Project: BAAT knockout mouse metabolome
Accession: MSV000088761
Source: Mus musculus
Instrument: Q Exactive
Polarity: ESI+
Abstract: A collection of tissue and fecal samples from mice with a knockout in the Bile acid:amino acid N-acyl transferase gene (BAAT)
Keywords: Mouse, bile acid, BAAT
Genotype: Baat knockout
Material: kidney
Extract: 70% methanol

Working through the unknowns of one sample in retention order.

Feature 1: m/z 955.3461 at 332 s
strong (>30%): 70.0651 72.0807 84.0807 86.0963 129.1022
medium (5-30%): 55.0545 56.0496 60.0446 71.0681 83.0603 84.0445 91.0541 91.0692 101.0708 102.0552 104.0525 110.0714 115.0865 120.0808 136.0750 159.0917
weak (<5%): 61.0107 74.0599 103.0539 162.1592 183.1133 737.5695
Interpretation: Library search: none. No formula scored well. Small ions: 159.0917 C10H11N2+, 129.1022 C6H13N2O+, 120.0808 C8H10N+, 115.0865 C5H11N2O+, 110.0714 C5H8N3+, 102.0552 C4H8NO2+, 101.0708 C4H9N2O+, 91.0541 C7H7+, 86.0963 C5H12N+, 84.0807 C5H10N+, 84.0445 C4H6NO+, 83.0603 C4H7N2+, 72.0807 C4H10N+, 70.0651 C4H8N+, 60.0446 C2H6NO+, 56.0496 C3H6N+, 55.0545 C4H7+.

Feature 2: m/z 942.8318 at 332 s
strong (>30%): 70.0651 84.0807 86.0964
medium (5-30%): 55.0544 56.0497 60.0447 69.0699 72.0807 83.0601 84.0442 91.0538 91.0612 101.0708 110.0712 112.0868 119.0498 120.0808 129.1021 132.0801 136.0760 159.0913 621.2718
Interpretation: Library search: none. No formula scored well. Small ions: 159.0913 C10H11N2+, 136.0760 C8H10NO+, 132.0801 C9H10N+, 129.1021 C6H13N2O+, 120.0808 C8H10N+, 112.0868 C5H10N3+, 110.0712 C5H8N3+, 101.0708 C4H9N2O+, 91.0538 C7H7+, 86.0964 C5H12N+, 84.0807 C5H10N+, 84.0442 C4H6NO+, 83.0601 C4H7N2+, 72.0807 C4H10N+, 70.0651 C4H8N+, 69.0699 C5H9+, 60.0447 C2H6NO+, 56.0497 C3H6N+, 55.0544 C4H7+.

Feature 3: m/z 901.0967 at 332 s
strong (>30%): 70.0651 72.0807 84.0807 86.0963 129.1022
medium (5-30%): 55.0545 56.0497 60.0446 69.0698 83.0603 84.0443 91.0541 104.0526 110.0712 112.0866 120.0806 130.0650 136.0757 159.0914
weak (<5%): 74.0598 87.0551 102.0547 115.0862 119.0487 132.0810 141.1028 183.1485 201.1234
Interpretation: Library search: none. No formula scored well. Small ions: 159.0914 C10H11N2+, 136.0757 C8H10NO+, 130.0650 C9H8N+, 129.1022 C6H13N2O+, 120.0806 C8H10N+, 112.0866 C5H10N3+, 110.0712 C5H8N3+, 91.0541 C7H7+, 86.0963 C5H12N+, 84.0807 C5H10N+, 84.0443 C4H6NO+, 83.0603 C4H7N2+, 72.0807 C4H10N+, 70.0651 C4H8N+, 69.0698 C5H9+, 60.0446 C2H6NO+, 56.0497 C3H6N+, 55.0545 C4H7+.

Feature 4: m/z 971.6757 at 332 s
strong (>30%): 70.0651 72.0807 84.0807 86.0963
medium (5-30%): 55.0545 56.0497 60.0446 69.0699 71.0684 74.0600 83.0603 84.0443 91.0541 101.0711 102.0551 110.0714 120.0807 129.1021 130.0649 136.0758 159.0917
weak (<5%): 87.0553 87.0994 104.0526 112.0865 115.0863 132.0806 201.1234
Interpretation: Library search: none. No formula scored well. Small ions: 159.0917 C10H11N2+, 136.0758 C8H10NO+, 130.0649 C9H8N+, 129.1021 C6H13N2O+, 120.0807 C8H10N+, 110.0714 C5H8N3+, 102.0551 C4H8NO2+, 101.0711 C4H9N2O+, 91.0541 C7H7+, 86.0963 C5H12N+, 84.0807 C5H10N+, 84.0443 C4H6NO+, 83.0603 C4H7N2+, 74.0600 C3H8NO+, 72.0807 C4H10N+, 70.0651 C4H8N+, 69.0699 C5H9+, 60.0446 C2H6NO+, 56.0497 C3H6N+, 55.0545 C4H7+.

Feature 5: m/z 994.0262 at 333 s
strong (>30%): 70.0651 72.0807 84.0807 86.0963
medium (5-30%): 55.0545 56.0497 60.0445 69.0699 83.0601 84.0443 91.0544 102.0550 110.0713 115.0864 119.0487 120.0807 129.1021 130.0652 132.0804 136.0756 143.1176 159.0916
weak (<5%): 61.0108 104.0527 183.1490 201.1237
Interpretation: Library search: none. No formula scored well. Small ions: 159.0916 C10H11N2+, 143.1176 C7H15N2O+, 136.0756 C8H10NO+, 132.0804 C9H10N+, 130.0652 C9H8N+, 129.1021 C6H13N2O+, 120.0807 C8H10N+, 115.0864 C5H11N2O+, 110.0713 C5H8N3+, 102.0550 C4H8NO2+, 91.0544 C7H7+, 86.0963 C5H12N+, 84.0807 C5H10N+, 84.0443 C4H6NO+, 83.0601 C4H7N2+, 72.0807 C4H10N+, 70.0651 C4H8N+, 69.0699 C5H9+, 60.0445 C2H6NO+, 56.0497 C3H6N+, 55.0545 C4H7+.

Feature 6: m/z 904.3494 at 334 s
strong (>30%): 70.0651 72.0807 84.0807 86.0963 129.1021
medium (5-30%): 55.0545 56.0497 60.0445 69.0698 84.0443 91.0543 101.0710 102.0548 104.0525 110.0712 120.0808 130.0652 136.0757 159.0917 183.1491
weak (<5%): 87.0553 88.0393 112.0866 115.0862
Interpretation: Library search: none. No formula scored well. Small ions: 159.0917 C10H11N2+, 136.0757 C8H10NO+, 130.0652 C9H8N+, 129.1021 C6H13N2O+, 120.0808 C8H10N+, 110.0712 C5H8N3+, 102.0548 C4H8NO2+, 101.0710 C4H9N2O+, 91.0543 C7H7+, 86.0963 C5H12N+, 84.0807 C5H10N+, 84.0443 C4H6NO+, 72.0807 C4H10N+, 70.0651 C4H8N+, 69.0698 C5H9+, 60.0445 C2H6NO+, 56.0497 C3H6N+, 55.0545 C4H7+.

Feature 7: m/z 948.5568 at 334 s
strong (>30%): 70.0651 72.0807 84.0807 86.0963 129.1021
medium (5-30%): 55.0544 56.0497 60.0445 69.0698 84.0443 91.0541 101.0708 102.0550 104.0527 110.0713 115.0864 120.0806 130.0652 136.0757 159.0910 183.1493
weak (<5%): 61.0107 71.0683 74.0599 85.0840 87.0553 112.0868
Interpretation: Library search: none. No formula scored well. Small ions: 159.0910 C10H11N2+, 136.0757 C8H10NO+, 130.0652 C9H8N+, 129.1021 C6H13N2O+, 120.0806 C8H10N+, 115.0864 C5H11N2O+, 110.0713 C5H8N3+, 102.0550 C4H8NO2+, 101.0708 C4H9N2O+, 91.0541 C7H7+, 86.0963 C5H12N+, 84.0807 C5H10N+, 84.0443 C4H6NO+, 72.0807 C4H10N+, 70.0651 C4H8N+, 69.0698 C5H9+, 60.0445 C2H6NO+, 56.0497 C3H6N+, 55.0544 C4H7+.

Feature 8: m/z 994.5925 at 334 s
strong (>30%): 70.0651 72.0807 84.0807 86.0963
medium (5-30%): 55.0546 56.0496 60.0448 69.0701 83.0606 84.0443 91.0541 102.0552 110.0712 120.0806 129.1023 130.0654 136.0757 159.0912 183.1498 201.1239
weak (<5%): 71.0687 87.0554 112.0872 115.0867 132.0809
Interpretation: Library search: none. No formula scored well. Small ions: 159.0912 C10H11N2+, 136.0757 C8H10NO+, 130.0654 C9H8N+, 129.1023 C6H13N2O+, 120.0806 C8H10N+, 110.0712 C5H8N3+, 102.0552 C4H8NO2+, 91.0541 C7H7+, 86.0963 C5H12N+, 84.0807 C5H10N+, 84.0443 C4H6NO+, 83.0606 C4H7N2+, 72.0807 C4H10N+, 70.0651 C4H8N+, 69.0701 C5H9+, 60.0448 C2H6NO+, 56.0496 C3H6N+, 55.0546 C4H7+.
